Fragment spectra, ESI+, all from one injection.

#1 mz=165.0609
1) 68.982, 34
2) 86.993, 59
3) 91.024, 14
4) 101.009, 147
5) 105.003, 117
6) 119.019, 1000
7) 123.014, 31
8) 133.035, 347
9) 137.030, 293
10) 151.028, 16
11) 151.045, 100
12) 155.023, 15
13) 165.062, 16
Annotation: Reads as magnesium adduct ion (MgC4H13O5+). Estimated probability 0.94. Eluted at 1458 s.

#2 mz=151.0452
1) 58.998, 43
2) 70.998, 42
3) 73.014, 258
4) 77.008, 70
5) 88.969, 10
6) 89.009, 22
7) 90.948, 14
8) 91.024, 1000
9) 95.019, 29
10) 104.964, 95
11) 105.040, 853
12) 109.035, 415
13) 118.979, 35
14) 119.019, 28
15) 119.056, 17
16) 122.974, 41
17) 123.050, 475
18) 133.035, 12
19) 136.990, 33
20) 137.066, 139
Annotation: Neutral losses: CO to 123.050, C2H2O to 109.035, CH2O2 to 105.040, C2H4O2 to 91.024. No formula scored well. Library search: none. Eluted at 1452 s.

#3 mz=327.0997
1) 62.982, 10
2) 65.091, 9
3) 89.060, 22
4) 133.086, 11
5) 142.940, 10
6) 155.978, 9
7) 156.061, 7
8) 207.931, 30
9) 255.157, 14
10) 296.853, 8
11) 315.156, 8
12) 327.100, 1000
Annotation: Tentative composition C20H16NaO3+. May be an in-source fragment. Eluted at 1452 s.

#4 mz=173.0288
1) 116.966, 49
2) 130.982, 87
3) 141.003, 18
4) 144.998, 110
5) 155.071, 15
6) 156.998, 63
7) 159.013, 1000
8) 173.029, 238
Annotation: Reads as magnesium adduct ion (MgC4H6N4ONa+). A better scan would help confirm this. Estimated probability 0.82. Eluted at 1456 s.

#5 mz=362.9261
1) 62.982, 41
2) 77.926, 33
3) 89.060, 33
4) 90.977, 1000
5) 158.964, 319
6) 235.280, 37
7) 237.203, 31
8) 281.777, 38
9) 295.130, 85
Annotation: Reads as salt cluster ion (C5H5O10Na6+). Estimated probability 0.94. Eluted at 1459 s.

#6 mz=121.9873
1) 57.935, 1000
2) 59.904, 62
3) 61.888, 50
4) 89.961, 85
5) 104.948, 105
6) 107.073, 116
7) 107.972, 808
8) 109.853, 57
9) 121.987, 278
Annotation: Reads as inorganic or metal-containing ion. Estimated probability 0.80. Eluted at 1459 s.

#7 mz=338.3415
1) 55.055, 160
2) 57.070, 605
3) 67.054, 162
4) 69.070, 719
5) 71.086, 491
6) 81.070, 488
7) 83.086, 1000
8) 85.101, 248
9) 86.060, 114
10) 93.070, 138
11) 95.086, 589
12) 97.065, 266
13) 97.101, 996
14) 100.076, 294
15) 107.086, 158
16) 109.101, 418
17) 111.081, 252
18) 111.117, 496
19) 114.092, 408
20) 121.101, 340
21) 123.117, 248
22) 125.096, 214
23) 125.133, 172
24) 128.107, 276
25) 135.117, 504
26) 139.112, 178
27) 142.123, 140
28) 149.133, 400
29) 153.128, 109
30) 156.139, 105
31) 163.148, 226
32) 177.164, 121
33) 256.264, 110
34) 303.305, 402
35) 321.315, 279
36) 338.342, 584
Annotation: C22H44NO+; most likely C22H43NO as [M+H]+. No structure assigned. Likely class: Fatty Acyls. Estimated probability 0.96. Eluted at 1459 s.
Annotated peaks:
  55.055 = C4H7+
  57.070 = C4H9+
  67.054 = C5H7+
  69.070 = C5H9+
  71.086 = C5H11+
  81.070 = C6H9+
  83.086 = C6H11+
  85.101 = C6H13+
  86.060 = C4H8NO+
  93.070 = C7H9+
  95.086 = C7H11+
  97.065 = C6H9O+
  97.101 = C7H13+
  100.076 = C5H10NO+
  107.086 = C8H11+
  109.101 = C8H13+
  111.081 = C7H11O+
  111.117 = C8H15+
  114.092 = C6H12NO+
  121.101 = C9H13+
  123.117 = C9H15+
  125.096 = C8H13O+
  125.133 = C9H17+
  128.107 = C7H14NO+
  135.117 = C10H15+
  139.112 = C9H15O+ loss of C13H29N
  142.123 = C8H16NO+ loss of C14H28
  149.133 = C11H17+ loss of C11H27NO
  153.128 = C10H17O+ loss of C12H27N
  156.139 = C9H18NO+ loss of C13H26
  163.148 = C12H19+ loss of C10H25NO
  177.164 = C13H21+ loss of C9H23NO
  256.264 = C16H34NO+ loss of C6H10
  303.305 = C22H39+ loss of H2O + NH3
  321.315 = C22H41O+ loss of NH3
  338.342 = C22H44NO+ precursor

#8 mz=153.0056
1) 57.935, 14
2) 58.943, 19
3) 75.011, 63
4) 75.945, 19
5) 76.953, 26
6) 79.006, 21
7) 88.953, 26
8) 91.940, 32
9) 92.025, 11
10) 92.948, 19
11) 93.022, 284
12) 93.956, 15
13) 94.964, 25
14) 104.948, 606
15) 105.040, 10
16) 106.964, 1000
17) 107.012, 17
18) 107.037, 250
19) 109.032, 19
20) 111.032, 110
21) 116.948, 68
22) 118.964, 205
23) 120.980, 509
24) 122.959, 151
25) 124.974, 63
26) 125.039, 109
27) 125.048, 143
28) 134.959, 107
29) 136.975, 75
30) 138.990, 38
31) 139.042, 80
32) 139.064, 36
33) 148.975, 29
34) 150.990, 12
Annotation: Reads as inorganic or metal-containing ion. Estimated probability 0.80. Eluted at 1459 s.

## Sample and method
Mass spectrometer: Q Exactive HF
Study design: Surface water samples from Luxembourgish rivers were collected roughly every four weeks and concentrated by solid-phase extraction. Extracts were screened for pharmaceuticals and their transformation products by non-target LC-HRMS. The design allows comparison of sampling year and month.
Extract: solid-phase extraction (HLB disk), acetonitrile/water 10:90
Method: LC-HRMS Q Exactive HF, positive mode
Material: river surface water
Setting: river, Luxembourg monitoring
Dataset: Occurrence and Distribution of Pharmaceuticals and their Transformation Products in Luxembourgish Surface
